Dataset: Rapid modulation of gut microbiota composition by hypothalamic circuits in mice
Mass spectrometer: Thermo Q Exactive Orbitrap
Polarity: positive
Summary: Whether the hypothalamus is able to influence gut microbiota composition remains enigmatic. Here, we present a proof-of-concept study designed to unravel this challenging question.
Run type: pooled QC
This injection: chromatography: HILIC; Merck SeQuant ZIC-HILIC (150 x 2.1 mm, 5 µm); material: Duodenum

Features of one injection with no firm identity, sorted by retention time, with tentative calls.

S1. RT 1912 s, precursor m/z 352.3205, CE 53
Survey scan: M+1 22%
'352.321','100' C22H42NO2+ precursor
'72.081','100' C4H10N+
'67.054','29' C5H7+
'90.092','23' C4H12NO+
'81.070','18' C6H9+
'70.065','14' C4H8N+
'55.055','12' C4H7+
'79.054','10' C6H7+
'69.070','9' C5H9+
'57.058','7'
'95.086','6' C7H11+
'103.961','6'
'348.144','6'
'53.981','6'
Call: Tentatively 2-(dimethylamino)ethyl (9Z,12Z)-octadeca-9,12-dienoate, CCCCCC=CCC=CCCCCCCCC(=O)OCCN(C)C or a related isomer (C22H41NO2, [M+H]+). Likely class: Fatty Acyls. Estimated probability 0.55.
Structure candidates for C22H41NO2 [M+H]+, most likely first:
- 2-(dimethylamino)ethyl (9Z,12Z)-octadeca-9,12-dienoate, CCCCCC=CCC=CCCCCCCCC(=O)OCCN(C)C (55%)
- N-(1-hydroxybutan-2-yl)octadeca-9,12-dienamide, CCCCCC=CCC=CCCCCCCCC(=O)NC(CC)CO (5%)
- other (40%)

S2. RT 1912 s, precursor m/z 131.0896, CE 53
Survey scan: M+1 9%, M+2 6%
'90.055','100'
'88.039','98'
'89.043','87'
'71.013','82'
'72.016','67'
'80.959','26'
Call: Ion C6H12NO2+, likely [M+H]+ of C6H11NO2; structure open. The selected precursor is its M+1 isotope peak. Estimated probability 0.89.

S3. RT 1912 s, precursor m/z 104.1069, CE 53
'104.107','100' C5H14NO+ precursor
'58.065','50' C3H8N+ loss of C2H6O
'60.081','26' C3H10N+ loss of C2H4O
'92.002','7'
'52.082','5'
'85.075','5'
'80.951','4'
Call: [M]+ of C5H14NO; best candidate, uncertain: Choline, C[N+](C)(C)CCO. Likely class: Organonitrogen compounds. Estimated probability 0.50. The spectrum may be mixed.
Structure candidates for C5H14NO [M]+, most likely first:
- Choline, C[N+](C)(C)CCO (50%)
- other (50%)

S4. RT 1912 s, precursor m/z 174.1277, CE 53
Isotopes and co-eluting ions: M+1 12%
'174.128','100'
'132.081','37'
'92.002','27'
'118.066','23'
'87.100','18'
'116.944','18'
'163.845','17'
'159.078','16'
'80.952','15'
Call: Tentative composition C12H16N+.

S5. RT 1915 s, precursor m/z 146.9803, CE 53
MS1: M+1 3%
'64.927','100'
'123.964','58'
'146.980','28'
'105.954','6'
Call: Likely inorganic or metal-containing ion. Estimated probability 0.80.

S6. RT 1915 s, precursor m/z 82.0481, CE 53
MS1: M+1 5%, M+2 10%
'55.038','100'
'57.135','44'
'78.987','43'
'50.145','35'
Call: The ion is C4H5N2+. The selected precursor is its M+1 isotope peak.

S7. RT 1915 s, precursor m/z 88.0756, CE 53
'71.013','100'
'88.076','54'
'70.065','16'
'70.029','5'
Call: Tentative composition C4H10NO+. This scan alone may not settle the call. Much of the strong signal is not assigned to this ion. The spectrum may be mixed.

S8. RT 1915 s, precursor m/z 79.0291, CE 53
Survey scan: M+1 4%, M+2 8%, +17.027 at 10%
'52.019','100' C3H2N+ loss of HCN
'79.029','13' C4H3N2+ precursor
'59.427','9'
Call: Ion C4H3N2+, likely [M+H]+ of C4H2N2; structure open. This scan alone may not settle the call. Estimated probability 0.82.
Structure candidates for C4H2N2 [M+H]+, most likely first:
- fumaronitrile, N#CC=CC#N (30%)
- 2-methylidenepropanedinitrile, C=C(C#N)C#N (3%)
- other (67%)

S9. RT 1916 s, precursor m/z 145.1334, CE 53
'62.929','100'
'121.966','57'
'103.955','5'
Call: Tentative composition C7H17N2O+. This ion alone may not settle the call. Much of the strong signal is not assigned to this ion. The spectrum may be mixed.

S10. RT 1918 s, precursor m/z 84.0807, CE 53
'84.081','100' C5H10N+ precursor
'56.050','73' C3H6N+ loss of C2H4
'52.401','25'
Call: The ion is C5H10N+. This scan alone may not settle the call. Estimated probability 0.98. The spectrum may be mixed.
Structure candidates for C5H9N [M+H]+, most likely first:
- Pentanenitrile, CCCCC#N (11%)
- 2-Methylbutyronitrile, CCC(C)C#N (5%)
- other (84%)

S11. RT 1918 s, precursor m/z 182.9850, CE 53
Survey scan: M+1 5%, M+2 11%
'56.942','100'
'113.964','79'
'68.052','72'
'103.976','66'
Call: Likely inorganic or metal-containing ion. Estimated probability 0.65.

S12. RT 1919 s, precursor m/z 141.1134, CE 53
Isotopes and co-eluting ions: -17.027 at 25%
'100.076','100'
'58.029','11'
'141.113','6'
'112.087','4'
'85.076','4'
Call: The ion is C6H13N4+.

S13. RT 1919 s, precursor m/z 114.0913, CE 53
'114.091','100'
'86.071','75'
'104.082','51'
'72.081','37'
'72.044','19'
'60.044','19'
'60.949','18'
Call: Ion C6H12NO+, likely [M+H]+ of C6H11NO; structure open. The spectrum may be mixed.

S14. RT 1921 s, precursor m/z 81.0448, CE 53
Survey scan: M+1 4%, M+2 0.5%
'54.034','100' C3H4N+ loss of HCN
'81.045','61' C4H5N2+ precursor
'53.998','47'
Call: Ion C4H5N2+, likely [M+H]+ of C4H4N2; structure open. Estimated probability 0.75.
Structure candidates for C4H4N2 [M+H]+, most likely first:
- Pyrimidine, c1cncnc1 (30%)
- Pyrazine, c1cnccn1 (12%)
- Pyridazine, c1ccnnc1 (6%)
- other (52%)

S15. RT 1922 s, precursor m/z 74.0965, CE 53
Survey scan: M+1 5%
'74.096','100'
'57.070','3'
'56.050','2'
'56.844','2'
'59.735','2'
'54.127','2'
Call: The ion is C4H12N+.

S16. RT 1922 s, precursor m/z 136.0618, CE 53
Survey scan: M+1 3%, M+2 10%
'136.062','100' C5H6N5+ precursor
'119.035','35' C5H3N4+ loss of NH3
'92.001','20'
Call: The ion is C5H6N5+. This scan alone may not settle the call. Estimated probability 0.98.

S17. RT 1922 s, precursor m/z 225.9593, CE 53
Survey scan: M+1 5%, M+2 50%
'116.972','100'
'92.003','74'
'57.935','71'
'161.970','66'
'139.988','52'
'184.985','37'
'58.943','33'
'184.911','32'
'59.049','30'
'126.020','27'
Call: Likely inorganic or metal-containing ion. Estimated probability 0.80.

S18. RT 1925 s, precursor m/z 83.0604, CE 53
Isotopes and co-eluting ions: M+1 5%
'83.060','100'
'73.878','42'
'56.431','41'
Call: The ion is C4H7N2+. This scan alone may not settle the call.

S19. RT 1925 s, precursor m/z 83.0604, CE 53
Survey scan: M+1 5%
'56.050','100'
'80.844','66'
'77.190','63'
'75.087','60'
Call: The ion is C4H7N2+. This scan alone may not settle the call. Much of the strong signal is not assigned to this ion.

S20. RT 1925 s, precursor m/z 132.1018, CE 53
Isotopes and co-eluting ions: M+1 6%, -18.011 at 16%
'86.096','100' C5H12N+ loss of CH2O2
'118.001','13'
'122.868','11'
'108.888','11'
Call: Ion C6H14NO2+, likely [M+H]+ of C6H13NO2; structure open. Estimated probability 0.79.
Structure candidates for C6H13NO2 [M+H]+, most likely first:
- Isoleucine, CCC(C)C(N)C(=O)O (27%)
- Leucine, CC(C)CC(N)C(=O)O (4%)
- other (69%)

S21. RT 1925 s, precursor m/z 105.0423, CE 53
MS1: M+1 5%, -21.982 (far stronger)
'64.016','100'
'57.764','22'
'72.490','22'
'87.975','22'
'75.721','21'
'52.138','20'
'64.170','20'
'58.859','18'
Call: Tentative composition C4H6N2Na+. This scan alone may not settle the call. Much of the strong signal is not assigned to this ion.

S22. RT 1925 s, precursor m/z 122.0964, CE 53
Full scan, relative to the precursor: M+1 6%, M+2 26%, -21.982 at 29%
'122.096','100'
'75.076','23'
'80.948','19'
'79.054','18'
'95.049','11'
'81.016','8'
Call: Tentative composition C8H12N+.

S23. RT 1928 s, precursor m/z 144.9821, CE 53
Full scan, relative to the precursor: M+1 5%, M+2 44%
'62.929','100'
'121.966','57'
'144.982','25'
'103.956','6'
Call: Likely inorganic or metal-containing ion. Estimated probability 0.80.

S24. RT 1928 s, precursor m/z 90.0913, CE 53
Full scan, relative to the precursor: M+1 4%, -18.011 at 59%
'72.081','100' C4H10N+ loss of H2O
'90.091','56' C4H12NO+ precursor
'70.065','11'
Call: [M+H]+ of C4H11NO, probably Dimethylethanolamine, CN(C)CCO. Likely class: Organonitrogen compounds. Estimated probability 0.77.
Structure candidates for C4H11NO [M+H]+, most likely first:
- Dimethylethanolamine, CN(C)CCO (77%)
- other (23%)

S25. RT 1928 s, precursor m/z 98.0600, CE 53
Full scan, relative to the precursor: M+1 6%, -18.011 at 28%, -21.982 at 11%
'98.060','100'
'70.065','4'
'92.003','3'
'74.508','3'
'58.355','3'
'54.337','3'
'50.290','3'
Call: The ion is C5H8NO+. This scan alone may not settle the call.

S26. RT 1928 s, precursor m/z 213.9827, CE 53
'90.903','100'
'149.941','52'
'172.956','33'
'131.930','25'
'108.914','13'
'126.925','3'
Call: Likely inorganic or metal-containing ion. Estimated probability 0.80.

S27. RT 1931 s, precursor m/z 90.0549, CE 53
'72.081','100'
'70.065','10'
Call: The ion is C3H8NO2+. Much of the strong signal is not assigned to this ion. The spectrum may be mixed.

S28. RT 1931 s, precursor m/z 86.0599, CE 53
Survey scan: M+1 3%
'86.060','100' C4H8NO+ precursor
'58.066','31' C3H8N+ loss of CO
'71.073','5'
Call: The ion is C4H8NO+. This scan alone may not settle the call. Estimated probability 0.96.
Structure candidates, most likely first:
- 1,3-dimethylaziridin-2-one, CC1C(=O)N1C as [M+H]+ (12%)
- 1,1-dimethylaziridin-1-ium-2-one, C[N+]1(C)CC1=O as [M]+ (5%)
- 3-ethylaziridin-2-one, CCC1NC1=O as [M+H]+ (5%)
- other (78%)

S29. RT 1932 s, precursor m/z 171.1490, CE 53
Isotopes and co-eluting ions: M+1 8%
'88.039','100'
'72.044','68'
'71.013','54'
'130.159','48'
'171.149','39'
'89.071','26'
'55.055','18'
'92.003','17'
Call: The ion is C9H19N2O+. This scan alone may not settle the call. Much of the strong signal is not assigned to this ion.
